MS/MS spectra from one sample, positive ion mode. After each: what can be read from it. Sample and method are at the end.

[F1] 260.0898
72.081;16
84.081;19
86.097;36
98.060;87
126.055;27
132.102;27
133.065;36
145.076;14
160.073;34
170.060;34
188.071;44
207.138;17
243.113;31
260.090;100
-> Tentative composition C12H15NNaO4+. This ion alone may not settle the call. RT = 123 s.
Peak formulas, by exact mass: 260.090 C12H15NNaO4+ precursor | 188.071 C11H10NO2+ (loss of CH5NaO2) | 170.060 C11H8NO+ (loss of CH7NaO3) | 160.073 C8H11NNaO+ (loss of C4H4O3) | 133.065 C9H9O+ (loss of C3H6NNaO3) | 126.055 C6H8NO2+ (loss of C6H7NaO2) | 98.060 C5H8NO+ (loss of C7H7NaO3) | 86.097 C5H12N+ (loss of C7H3NaO4) | 84.081 C5H10N+ (loss of C7H5NaO4) | 72.081 C4H10N+ (loss of C8H5NaO4)

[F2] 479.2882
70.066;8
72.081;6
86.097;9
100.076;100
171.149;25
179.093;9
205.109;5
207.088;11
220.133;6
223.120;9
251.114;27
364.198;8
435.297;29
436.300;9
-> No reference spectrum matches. No confident formula. By mass alone: 171.149 C9H19N2O+, 100.076 C5H10NO+, 86.097 C5H12N+, 72.081 C4H10N+, 70.066 C4H8N+. RT = 124 s

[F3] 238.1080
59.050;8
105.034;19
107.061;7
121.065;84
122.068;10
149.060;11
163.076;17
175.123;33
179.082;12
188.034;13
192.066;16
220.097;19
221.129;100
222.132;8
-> Composition C12H16NO4+; not identified further. Class: Phenols. RT = 124 s.
Peak formulas, by exact mass: 220.097 C12H14NO3+ (loss of H2O) | 192.066 C10H10NO3+ (loss of C2H6O) | 163.076 C10H11O2+ (loss of C2H5NO2) | 149.060 C9H9O2+ (loss of C3H7NO2) | 121.065 C8H9O+ (loss of C4H7NO3) | 105.034 C7H5O+ (loss of C5H11NO3) | 59.050 C3H7O+ (loss of C9H9NO3)

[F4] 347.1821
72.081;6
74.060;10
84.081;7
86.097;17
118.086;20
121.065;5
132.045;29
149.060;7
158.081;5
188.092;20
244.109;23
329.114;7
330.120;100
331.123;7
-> Composition C15H27N2O7+; not identified further. This scan alone may not settle the call. Some main peaks are unassigned, so the spectrum may be mixed. RT = 125 s

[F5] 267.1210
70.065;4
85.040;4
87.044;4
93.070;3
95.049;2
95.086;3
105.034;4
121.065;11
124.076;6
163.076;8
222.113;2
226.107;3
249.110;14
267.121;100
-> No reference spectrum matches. No confident formula. Neutral losses: H2O to 249.110. By mass alone: 124.076 C7H10NO+, 121.065 C8H9O+, 95.086 C7H11+, 95.049 C6H7O+, 93.070 C7H9+, 87.044 C4H7O2+, 85.040 C3H5N2O+, 70.065 C4H8N+. RT = 125 s

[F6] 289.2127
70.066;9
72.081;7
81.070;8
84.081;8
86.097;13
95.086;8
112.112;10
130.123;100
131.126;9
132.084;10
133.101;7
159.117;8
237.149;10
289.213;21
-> Tentative composition C14H29N2O4+. This ion alone may not settle the call. RT = 125 s.
Peak formulas, by exact mass: 289.213 C14H29N2O4+ precursor | 159.117 C12H15+ (loss of C2H14N2O4) | 133.101 C10H13+ (loss of C4H16N2O4) | 130.123 C7H16NO+ (loss of C7H13NO3) | 112.112 C7H14N+ (loss of C7H15NO4) | 95.086 C7H11+ (loss of C7H18N2O4) | 86.097 C5H12N+ | 84.081 C5H10N+ | 81.070 C6H9+ | 72.081 C4H10N+ | 70.066 C4H8N+

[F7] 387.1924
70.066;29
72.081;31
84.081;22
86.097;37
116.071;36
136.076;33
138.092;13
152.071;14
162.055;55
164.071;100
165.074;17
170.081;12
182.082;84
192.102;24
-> Tentative composition C21H27N2O5+. This scan alone may not settle the call. RT = 126 s.
Peak formulas, by exact mass: 192.102 C11H14NO2+ (loss of C10H13NO3) | 182.082 C9H12NO3+ | 170.081 C8H12NO3+ | 164.071 C9H10NO2+ | 162.055 C9H8NO2+ | 152.071 C8H10NO2+ | 138.092 C8H12NO+ | 136.076 C8H10NO+ | 116.071 C5H10NO2+ | 86.097 C5H12N+ | 84.081 C5H10N+ | 72.081 C4H10N+ | 70.066 C4H8N+
Chance of each structure for C21H26N2O5 [M+H]+: Olodaterol, COc1ccc(CC(C)(C)NCC(O)c2cc(O)cc3c2OCC(=O)N3)cc1 14% | other 86%

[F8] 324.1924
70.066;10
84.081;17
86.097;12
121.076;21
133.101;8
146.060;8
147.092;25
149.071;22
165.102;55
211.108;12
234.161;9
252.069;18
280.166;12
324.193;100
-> Tentative composition C16H26N3O4+. This scan alone may not settle the call. RT = 126 s.
Peak formulas, by exact mass: 324.193 C16H26N3O4+ precursor | 280.166 C14H22N3O3+ (loss of C2H4O) | 234.161 C13H20N3O+ (loss of C3H6O3) | 211.108 C10H15N2O3+ (loss of C6H11NO) | 165.102 C9H13N2O+ (loss of C7H13NO3) | 149.071 C8H9N2O+ (loss of C8H17NO3) | 147.092 C9H11N2+ (loss of C7H15NO4) | 146.060 C9H8NO+ (loss of C7H18N2O3) | 133.101 C10H13+ (loss of C6H13N3O4) | 121.076 C7H9N2+ | 86.097 C5H12N+ | 84.081 C5H10N+ | 70.066 C4H8N+

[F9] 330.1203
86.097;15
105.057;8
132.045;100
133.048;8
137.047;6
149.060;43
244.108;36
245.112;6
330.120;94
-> Tentative composition C15H16N5O4+. RT = 127 s.
Peak formulas, by exact mass: 330.120 C15H16N5O4+ precursor | 244.108 C13H14N3O2+ (loss of C2H2N2O2) | 149.060 C9H9O2+ (loss of C6H7N5O2) | 132.045 C8H6NO+ (loss of C7H10N4O3)

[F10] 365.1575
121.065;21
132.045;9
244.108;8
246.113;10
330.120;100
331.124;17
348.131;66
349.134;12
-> Tentative composition C15H21N6O5+. RT = 127 s.
Peak formulas, by exact mass: 348.131 C15H18N5O5+ (loss of NH3) | 330.120 C15H16N5O4+ (loss of H2O + NH3) | 244.108 C13H14N3O2+ (loss of C2H7N3O3) | 132.045 C8H6NO+ | 121.065 C8H9O+

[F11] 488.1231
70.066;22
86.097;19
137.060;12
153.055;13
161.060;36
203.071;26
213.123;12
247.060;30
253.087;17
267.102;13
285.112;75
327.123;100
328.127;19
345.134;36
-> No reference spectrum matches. No confident formula. By mass alone: 153.055 C8H9O3+, 86.097 C5H12N+, 70.066 C4H8N+. RT = 128 s

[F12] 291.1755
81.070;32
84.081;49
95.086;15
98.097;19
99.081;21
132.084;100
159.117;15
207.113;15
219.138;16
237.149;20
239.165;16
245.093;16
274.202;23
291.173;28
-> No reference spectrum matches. No confident formula. By mass alone: 159.117 C12H15+, 99.081 C6H11O+, 98.097 C6H12N+, 95.086 C7H11+, 84.081 C5H10N+, 81.070 C6H9+. RT = 129 s

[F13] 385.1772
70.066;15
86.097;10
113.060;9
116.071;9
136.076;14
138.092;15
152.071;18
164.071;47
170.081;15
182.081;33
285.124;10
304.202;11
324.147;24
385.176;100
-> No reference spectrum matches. Formula candidates: C21H25N2O5+ (89% of fragment height). By mass alone: 170.081 C8H12NO3+, 152.071 C8H10NO2+, 138.092 C8H12NO+, 136.076 C8H10NO+, 116.071 C5H10NO2+, 113.060 C6H9O2+, 86.097 C5H12N+, 70.066 C4H8N+. RT = 129 s

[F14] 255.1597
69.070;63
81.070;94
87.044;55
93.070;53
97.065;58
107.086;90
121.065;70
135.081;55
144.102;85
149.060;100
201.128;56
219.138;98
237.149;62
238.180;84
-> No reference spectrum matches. No confident formula. Neutral losses: H2O to 237.149, 2 H2O to 219.138, 3 H2O to 201.128. By mass alone: 135.081 C9H11O+, 121.065 C8H9O+, 107.086 C8H11+, 97.065 C6H9O+, 93.070 C7H9+, 87.044 C4H7O2+, 81.070 C6H9+, 69.070 C5H9+. RT = 129 s

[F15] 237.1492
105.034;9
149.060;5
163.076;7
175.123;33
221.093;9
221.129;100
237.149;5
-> Likely formula C14H20O3 ([M+H]+, ion C14H21O3+). Some main peaks are unassigned, so the spectrum may be mixed. RT = 129 s

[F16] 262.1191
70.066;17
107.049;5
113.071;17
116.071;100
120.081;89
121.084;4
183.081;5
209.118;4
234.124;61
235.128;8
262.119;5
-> Tentative composition C13H16N3O3+. RT = 130 s.
Peak formulas, by exact mass: 262.119 C13H16N3O3+ precursor | 234.124 C12H16N3O2+ (loss of CO) | 120.081 C8H10N+ (loss of C5H6N2O3) | 116.071 C5H10NO2+ (loss of C8H6N2O) | 113.071 C5H9N2O+ (loss of C8H7NO2) | 107.049 C7H7O+ (loss of C6H9N3O2) | 70.066 C4H8N+ (loss of C9H8N2O3)

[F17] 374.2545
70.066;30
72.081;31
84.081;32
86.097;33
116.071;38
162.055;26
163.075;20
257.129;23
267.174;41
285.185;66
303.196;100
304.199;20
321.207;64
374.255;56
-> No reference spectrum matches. Formula candidates: C19H36NO6+ (78% of fragment height). Under C19H36NO6+: main product ions: 321.207 C19H29O4+, 303.196 C19H27O3+, 285.185 C19H25O2+, 163.075 C10H11O2+, 162.055 C9H8NO2+, 116.071 C5H10NO2+, 86.097 C5H12N+, 84.081 C5H10N+, 72.081 C4H10N+, 70.066 C4H8N+. RT = 131 s

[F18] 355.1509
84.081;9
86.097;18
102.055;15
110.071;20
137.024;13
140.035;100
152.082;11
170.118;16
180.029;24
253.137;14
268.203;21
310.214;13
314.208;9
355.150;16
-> Likely formula C16H19NO7 ([M+NH4]+, ion C16H23N2O7+). This scan alone may not settle the call. RT = 132 s.
Peak formulas, by exact mass: 355.150 C16H23N2O7+ precursor | 180.029 C8H6NO4+ (loss of C8H17NO3) | 170.118 C9H16NO2+ (loss of C7H7NO5) | 140.035 C6H6NO3+ | 137.024 C7H5O3+ | 102.055 C4H8NO2+ | 86.097 C5H12N+ | 84.081 C5H10N+
Chance of each structure for C16H19NO7 [M+NH4]+: 1-DL-(Indole-3-acetyl)-myo-inositol, O=C(Cc1c[nH]c2ccccc12)OC1C(O)C(O)C(O)C(O)C1O 25% | other 75%

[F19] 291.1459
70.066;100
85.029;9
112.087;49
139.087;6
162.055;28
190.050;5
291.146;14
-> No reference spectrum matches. Formula candidates: C14H19N4O3+ (87% of fragment height). If right, neutral C14H18N4O3, [M+H]+. Under C14H19N4O3+: assigned ions: 190.050 C10H8NO3+, 162.055 C9H8NO2+, 139.087 C7H11N2O+, 112.087 C5H10N3+, 85.029 C4H5O2+, 70.066 C4H8N+. RT = 132 s

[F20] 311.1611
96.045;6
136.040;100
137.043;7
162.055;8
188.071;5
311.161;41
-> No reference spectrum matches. Formula candidates: C15H23N2O5+ (75% of fragment height). If right, neutral C15H22N2O5, [M+H]+. Under C15H23N2O5+: peaks explained: 162.055 C9H8NO2+, 136.040 C7H6NO2+, 96.045 C5H6NO+. RT = 133 s

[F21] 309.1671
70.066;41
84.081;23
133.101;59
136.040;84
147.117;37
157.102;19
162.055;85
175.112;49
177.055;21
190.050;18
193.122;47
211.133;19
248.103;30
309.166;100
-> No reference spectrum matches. No confident formula. By mass alone: 157.102 C12H13+, 147.117 C11H15+, 133.101 C10H13+, 84.081 C5H10N+, 70.066 C4H8N+. RT = 134 s

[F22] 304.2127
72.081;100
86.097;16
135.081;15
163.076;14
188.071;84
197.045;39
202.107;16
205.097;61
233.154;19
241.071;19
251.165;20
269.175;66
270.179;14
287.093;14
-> Composition C15H30NO5+; not identified further. This scan alone may not settle the call. RT = 134 s.
Peak formulas, by exact mass: 269.175 C15H25O4+ (loss of H2O + NH3) | 251.165 C15H23O3+ (loss of 2 H2O + NH3) | 233.154 C15H21O2+ (loss of H9NO3) | 202.107 C9H16NO4+ (loss of C6H14O) | 163.076 C10H11O2+ (loss of C5H19NO3) | 135.081 C9H11O+ (loss of C6H19NO4)

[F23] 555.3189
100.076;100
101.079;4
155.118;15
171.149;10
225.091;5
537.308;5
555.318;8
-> Likely formula C30H42N4O6 ([M+H]+, ion C30H43N4O6+). This scan alone may not settle the call. RT = 135 s.
Peak formulas, by exact mass: 555.318 C30H43N4O6+ precursor | 537.308 C30H41N4O5+ (loss of H2O) | 225.091 C15H13O2+ | 171.149 C9H19N2O+ | 155.118 C8H15N2O+ | 100.076 C5H10NO+

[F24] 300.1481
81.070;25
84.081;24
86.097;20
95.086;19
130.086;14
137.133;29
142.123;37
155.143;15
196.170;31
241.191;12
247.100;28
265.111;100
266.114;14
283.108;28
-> Tentative composition C11H26NO6S+. This scan alone may not settle the call. RT = 135 s.
Peak formulas, by exact mass: 265.111 C11H21O5S+ (loss of H2O + NH3) | 247.100 C11H19O4S+ (loss of 2 H2O + NH3) | 155.143 C10H19O+ (loss of CH7NO5S) | 137.133 C10H17+ (loss of CH9NO6S) | 95.086 C7H11+ | 81.070 C6H9+

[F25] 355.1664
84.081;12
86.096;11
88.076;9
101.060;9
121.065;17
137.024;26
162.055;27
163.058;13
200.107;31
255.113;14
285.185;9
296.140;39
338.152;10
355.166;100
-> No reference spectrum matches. No confident formula. By mass alone: 121.065 C8H9O+, 101.060 C5H9O2+, 88.076 C4H10NO+, 86.096 C5H12N+, 84.081 C5H10N+. RT = 136 s

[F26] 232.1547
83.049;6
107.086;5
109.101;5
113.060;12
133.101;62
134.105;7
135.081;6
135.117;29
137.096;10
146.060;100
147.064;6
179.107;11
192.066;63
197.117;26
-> Likely formula C11H18O4 ([M+NH4]+, ion C11H22NO4+). Some main peaks are unassigned, so the spectrum may be mixed. RT = 136 s

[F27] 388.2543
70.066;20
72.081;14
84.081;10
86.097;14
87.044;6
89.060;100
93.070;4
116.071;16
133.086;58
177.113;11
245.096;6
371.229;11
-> Likely Octaethylene glycol, OCCOCCOCCOCCOCCOCCOCCOCCO (C16H34O9, [M+NH4]+). Class: Organooxygen compounds. RT = 137 s.
Peak formulas, by exact mass: 371.229 C16H35O9+ (loss of NH3) | 177.113 C8H17O4+ | 133.086 C6H13O3+ | 93.070 C7H9+ | 89.060 C4H9O2+ | 87.044 C4H7O2+
Chance of each structure for C16H34O9 [M+NH4]+: Octaethylene glycol, OCCOCCOCCOCCOCCOCCOCCOCCO 86% | other 14%

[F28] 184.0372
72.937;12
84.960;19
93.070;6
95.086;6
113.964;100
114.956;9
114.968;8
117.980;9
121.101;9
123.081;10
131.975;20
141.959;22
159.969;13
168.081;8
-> Likely inorganic or metal-containing ion. RT = 137 s

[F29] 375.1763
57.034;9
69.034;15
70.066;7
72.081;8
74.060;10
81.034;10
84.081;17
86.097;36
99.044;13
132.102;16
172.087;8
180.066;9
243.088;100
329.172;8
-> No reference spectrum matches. No confident formula. By mass alone: 172.087 C10H10N3+, 132.102 C6H14NO2+, 99.044 C5H7O2+, 86.097 C5H12N+, 84.081 C5H10N+, 81.034 C5H5O+, 74.060 C3H8NO+, 72.081 C4H10N+, 70.066 C4H8N+, 69.034 C4H5O+. RT = 137 s

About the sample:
Sample origin: Mus musculus
Acquired on: Q Exactive
Sample: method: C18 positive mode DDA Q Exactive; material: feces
Study: Maternal Infant Mouse Antibiotics
